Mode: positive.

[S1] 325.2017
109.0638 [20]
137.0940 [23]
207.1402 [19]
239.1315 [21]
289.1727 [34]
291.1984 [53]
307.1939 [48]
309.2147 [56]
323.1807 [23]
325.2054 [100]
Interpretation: Losses from the precursor: H2O to 307.1939. No formula scored well. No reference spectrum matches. tR 4.5 min.

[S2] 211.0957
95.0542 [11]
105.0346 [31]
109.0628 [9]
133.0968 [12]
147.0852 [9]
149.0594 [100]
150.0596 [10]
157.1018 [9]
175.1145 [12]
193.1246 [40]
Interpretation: Ion formula probably C11H15O4+. Confidence 0.59. tR 4.2 min.
Annotated peaks: 105.0346 C7H5O+ | 149.0594 C9H9O2+
Candidates for C11H14O4 [M+H]+, with the chance of each: 2-(2-Hydroxyethoxy)ethyl benzoate, O=C(OCCOCCO)c1ccccc1 (0.41) | other (0.59)

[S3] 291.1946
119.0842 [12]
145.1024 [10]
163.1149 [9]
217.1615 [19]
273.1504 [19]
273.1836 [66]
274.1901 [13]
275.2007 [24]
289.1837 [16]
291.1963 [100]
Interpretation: Ion formula probably C18H27O3+. tR 4.6 min.

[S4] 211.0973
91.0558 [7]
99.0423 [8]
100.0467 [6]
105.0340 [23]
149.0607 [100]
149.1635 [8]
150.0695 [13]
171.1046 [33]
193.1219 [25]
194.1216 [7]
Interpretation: Likely formula C11H14O4 ([M+H]+, ion C11H15O4+). This scan alone may not settle the call. Confidence 0.75. tR 4.0 min.
Annotated peaks: 91.0558 C7H7+ | 105.0340 C7H5O+ | 149.0607 C9H9O2+
Candidates for C11H14O4 [M+H]+, with the chance of each: 2-(2-Hydroxyethoxy)ethyl benzoate, O=C(OCCOCCO)c1ccccc1 (0.30) | other (0.70)

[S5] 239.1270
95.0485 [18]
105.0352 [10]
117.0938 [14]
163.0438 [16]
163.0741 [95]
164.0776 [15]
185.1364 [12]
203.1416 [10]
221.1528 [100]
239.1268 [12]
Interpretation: Ion formula probably C13H19O4+. This scan alone may not settle the call. Much of the strong signal is not assigned to this ion. tR 4.7 min.

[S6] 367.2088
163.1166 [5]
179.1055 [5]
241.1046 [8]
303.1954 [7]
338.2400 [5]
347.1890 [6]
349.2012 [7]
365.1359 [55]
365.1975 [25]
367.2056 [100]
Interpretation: Ion formula probably C18H32NaO6+. This spectrum alone may not be enough to confirm it. tR 4.2 min.

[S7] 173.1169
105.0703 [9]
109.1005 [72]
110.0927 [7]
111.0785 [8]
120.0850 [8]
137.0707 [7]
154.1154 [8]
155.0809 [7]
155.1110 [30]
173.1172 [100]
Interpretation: Likely formula C9H16O3 ([M+H]+, ion C9H17O3+). This scan alone may not settle the call. Confidence 0.80. tR 4.2 min.
Annotated peaks: 105.0703 C8H9+ | 109.1005 C8H13+ | 173.1172 C9H17O3+ precursor

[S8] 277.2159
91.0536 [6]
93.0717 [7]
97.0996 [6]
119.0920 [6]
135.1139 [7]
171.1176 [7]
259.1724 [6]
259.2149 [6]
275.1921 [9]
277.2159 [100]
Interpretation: Composition C18H29O2+; not identified further. This scan alone may not settle the call. tR 4.4 min.

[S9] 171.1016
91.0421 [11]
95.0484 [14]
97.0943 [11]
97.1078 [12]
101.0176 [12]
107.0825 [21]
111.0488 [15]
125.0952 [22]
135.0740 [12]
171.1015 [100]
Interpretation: Composition C9H15O3+; not identified further. This scan alone may not settle the call. tR 4.1 min.

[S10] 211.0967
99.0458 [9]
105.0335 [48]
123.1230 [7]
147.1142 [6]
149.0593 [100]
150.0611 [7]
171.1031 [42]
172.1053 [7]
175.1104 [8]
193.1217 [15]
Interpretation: Likely formula C11H14O4 ([M+H]+, ion C11H15O4+). Confidence 0.78. tR 4.0 min.
Annotated peaks: 99.0458 C5H7O2+ | 105.0335 C7H5O+ | 149.0593 C9H9O2+
Candidates for C11H14O4 [M+H]+, with the chance of each: 2-(2-Hydroxyethoxy)ethyl benzoate, O=C(OCCOCCO)c1ccccc1 (0.23) | other (0.77)

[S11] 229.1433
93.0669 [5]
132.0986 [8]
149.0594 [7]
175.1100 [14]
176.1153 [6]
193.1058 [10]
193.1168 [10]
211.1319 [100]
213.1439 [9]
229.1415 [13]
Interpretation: Likely formula C12H20O4 ([M+H]+, ion C12H21O4+). Confidence 0.79. tR 4.4 min.
Annotated peaks: 149.0594 C9H9O2+ | 175.1100 C12H15O+ | 211.1319 C12H19O3+ | 229.1415 C12H21O4+ precursor

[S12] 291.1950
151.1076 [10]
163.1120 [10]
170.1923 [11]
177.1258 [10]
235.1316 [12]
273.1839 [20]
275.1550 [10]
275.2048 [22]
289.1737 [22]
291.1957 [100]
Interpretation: Ion formula probably C18H27O3+. tR 4.7 min.

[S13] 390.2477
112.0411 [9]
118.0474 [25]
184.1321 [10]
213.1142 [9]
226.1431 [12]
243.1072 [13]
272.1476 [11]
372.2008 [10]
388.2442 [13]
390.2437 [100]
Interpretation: Small ions: 112.0411 C5H6NO2+. No formula scored well. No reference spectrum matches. tR 4.4 min.

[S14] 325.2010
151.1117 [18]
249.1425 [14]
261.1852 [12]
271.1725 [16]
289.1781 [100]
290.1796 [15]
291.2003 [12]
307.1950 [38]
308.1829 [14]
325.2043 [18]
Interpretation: Ion formula probably C18H29O5+. tR 4.0 min.

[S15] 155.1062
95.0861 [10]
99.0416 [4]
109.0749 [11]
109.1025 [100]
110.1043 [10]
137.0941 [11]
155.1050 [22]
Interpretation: Likely formula C9H14O2 ([M+H]+, ion C9H15O2+). This scan alone may not settle the call. Confidence 0.91. tR 4.3 min.
Annotated peaks: 95.0861 C7H11+ | 109.1025 C8H13+ | 155.1050 C9H15O2+ precursor
Candidates for C9H14O2 [M+H]+, with the chance of each: 4-methyl-2-propan-2-yl-2,3-dihydropyran-6-one, CC1=CC(=O)OC(C(C)C)C1 (0.34) | 2-nonen-4-olide, CCCCCC1C=CC(=O)O1 (0.14) | 2-butan-2-yl-2,3-dihydropyran-6-one, CCC(C)C1CC=CC(=O)O1 (0.03) | 2-butyl-3-methyl-2H-furan-5-one, CCCCC1OC(=O)C=C1C (0.03) | 2-(3-methylcyclohexen-1-yl)acetic acid, CC1C=C(CC(=O)O)CCC1 (0.03) | other (0.43)

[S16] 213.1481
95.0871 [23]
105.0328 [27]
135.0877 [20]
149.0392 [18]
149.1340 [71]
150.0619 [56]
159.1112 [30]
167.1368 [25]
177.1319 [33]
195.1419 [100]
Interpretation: Likely formula C12H20O3 ([M+H]+, ion C12H21O3+). Much of the strong signal is not assigned to this ion. tR 4.2 min.

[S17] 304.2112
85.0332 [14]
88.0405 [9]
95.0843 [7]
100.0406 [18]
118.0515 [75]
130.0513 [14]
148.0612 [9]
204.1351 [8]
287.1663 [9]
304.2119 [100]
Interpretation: Ion formula probably C15H30NO5+. This spectrum alone may not be enough to confirm it. Confidence 0.53. tR 4.5 min.
Annotated peaks: 95.0843 C7H11+ | 304.2119 C15H30NO5+ precursor

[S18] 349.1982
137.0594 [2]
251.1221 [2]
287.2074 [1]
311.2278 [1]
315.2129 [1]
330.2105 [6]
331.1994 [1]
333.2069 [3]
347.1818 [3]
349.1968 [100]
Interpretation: Ion formula probably C18H30NaO5+. Another ion of the same compound would help confirm this. tR 4.4 min.

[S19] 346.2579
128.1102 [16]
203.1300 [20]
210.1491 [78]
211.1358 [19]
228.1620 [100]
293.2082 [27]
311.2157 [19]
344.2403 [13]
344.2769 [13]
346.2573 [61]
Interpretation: Likely formula C18H35NO5 ([M+H]+, ion C18H36NO5+). This scan alone may not settle the call. Confidence 0.79. tR 4.0 min.
Annotated peaks: 203.1300 C10H19O4+ | 228.1620 C12H22NO3+ | 293.2082 C18H29O3+ | 346.2573 C18H36NO5+ precursor

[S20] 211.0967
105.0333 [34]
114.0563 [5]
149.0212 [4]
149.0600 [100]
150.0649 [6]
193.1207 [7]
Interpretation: [M+H]+ of C11H14O4, probably 2-(2-Hydroxyethoxy)ethyl benzoate, O=C(OCCOCCO)c1ccccc1. Class: Benzene and substituted derivatives. This scan alone may not settle the call. Confidence 0.76. tR 4.0 min.
Annotated peaks: 105.0333 C7H5O+ benzoyl | 149.0600 C9H9O2+ (*CCOC(=O)c1ccccc1)
Candidates for C11H14O4 [M+H]+, with the chance of each: 2-(2-Hydroxyethoxy)ethyl benzoate, O=C(OCCOCCO)c1ccccc1 (0.76) | other (0.24)

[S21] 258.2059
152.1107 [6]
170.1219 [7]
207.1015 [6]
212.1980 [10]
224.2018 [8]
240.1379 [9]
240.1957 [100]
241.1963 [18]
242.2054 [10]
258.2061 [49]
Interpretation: Likely formula C14H27NO3 ([M+H]+, ion C14H28NO3+). Confidence 0.83. tR 4.2 min.
Annotated peaks: 240.1957 C14H26NO2+ | 258.2061 C14H28NO3+ precursor

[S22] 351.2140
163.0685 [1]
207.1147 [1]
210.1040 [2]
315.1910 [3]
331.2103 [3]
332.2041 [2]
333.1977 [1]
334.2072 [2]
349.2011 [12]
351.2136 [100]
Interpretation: Ion formula probably C18H32NaO5+. Another ion of the same compound would help confirm this. tR 4.3 min.

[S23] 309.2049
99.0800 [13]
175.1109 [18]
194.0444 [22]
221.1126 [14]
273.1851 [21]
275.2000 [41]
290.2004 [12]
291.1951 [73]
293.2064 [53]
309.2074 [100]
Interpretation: Ion formula probably C18H29O4+. tR 4.6 min.

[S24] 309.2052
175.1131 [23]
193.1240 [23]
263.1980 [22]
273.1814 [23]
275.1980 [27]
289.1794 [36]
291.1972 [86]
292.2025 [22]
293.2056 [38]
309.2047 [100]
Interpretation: Composition C18H29O4+; not identified further. tR 4.7 min.

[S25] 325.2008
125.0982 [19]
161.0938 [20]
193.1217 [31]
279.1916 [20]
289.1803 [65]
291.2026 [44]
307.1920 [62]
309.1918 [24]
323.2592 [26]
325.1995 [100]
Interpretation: Ion formula probably C18H29O5+. tR 4.5 min.

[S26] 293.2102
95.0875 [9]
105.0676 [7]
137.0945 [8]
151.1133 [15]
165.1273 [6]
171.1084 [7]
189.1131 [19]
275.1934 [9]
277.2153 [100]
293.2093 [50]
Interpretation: Ion formula probably C18H29O3+. tR 4.1 min.

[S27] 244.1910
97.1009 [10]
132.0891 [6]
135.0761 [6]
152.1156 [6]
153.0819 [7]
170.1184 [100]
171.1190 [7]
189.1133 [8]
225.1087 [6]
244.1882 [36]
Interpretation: Likely formula C13H25NO3 ([M+H]+, ion C13H26NO3+). Confidence 0.79. tR 4.5 min.
Annotated peaks: 97.1009 C7H13+ | 170.1184 C9H16NO2+ | 244.1882 C13H26NO3+ precursor

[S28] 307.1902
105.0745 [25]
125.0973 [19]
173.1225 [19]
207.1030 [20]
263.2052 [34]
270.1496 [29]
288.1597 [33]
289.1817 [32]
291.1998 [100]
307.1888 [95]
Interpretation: Ion formula probably C18H27O4+. This scan alone may not settle the call. Much of the strong signal is not assigned to this ion. tR 4.5 min.

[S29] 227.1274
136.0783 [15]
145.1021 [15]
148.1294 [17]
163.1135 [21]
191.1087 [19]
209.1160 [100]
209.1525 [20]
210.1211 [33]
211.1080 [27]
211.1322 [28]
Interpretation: Losses from the precursor: H2O to 209.1160, 2 H2O to 191.1087, CH2O2 + H2O to 163.1135. No formula scored well. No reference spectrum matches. tR 4.6 min.

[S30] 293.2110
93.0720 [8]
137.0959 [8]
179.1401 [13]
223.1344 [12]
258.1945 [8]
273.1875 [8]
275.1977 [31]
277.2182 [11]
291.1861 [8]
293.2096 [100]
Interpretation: Composition C18H29O3+; not identified further. tR 4.1 min.

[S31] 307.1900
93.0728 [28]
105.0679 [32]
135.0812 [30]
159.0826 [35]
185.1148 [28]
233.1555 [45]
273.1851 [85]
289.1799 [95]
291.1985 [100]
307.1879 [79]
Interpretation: Composition C18H27O4+; not identified further. tR 4.5 min.

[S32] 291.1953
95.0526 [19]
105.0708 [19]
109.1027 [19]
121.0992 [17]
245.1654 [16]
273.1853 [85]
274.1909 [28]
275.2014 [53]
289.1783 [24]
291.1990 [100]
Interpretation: Ion formula probably C18H27O3+. tR 4.6 min.

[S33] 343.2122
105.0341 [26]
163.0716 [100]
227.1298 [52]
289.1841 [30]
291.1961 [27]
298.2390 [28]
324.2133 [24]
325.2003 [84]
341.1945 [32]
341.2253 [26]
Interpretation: Losses from the precursor: H2O to 325.2003, 3 H2O to 289.1841. No formula scored well. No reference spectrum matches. tR 4.5 min.

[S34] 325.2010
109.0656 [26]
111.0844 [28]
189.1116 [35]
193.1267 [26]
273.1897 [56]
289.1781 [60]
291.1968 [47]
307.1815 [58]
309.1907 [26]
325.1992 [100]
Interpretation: Ion formula probably C18H29O5+. This scan alone may not settle the call. Much of the strong signal is not assigned to this ion. tR 4.5 min.

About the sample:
Source: Homo sapiens
Acquired on: maXis
Material: skin swab
Treatment: decomposition of donor body outdoors
Clinical group: deceased
Method: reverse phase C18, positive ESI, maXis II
Extract: 80% methanol
Title: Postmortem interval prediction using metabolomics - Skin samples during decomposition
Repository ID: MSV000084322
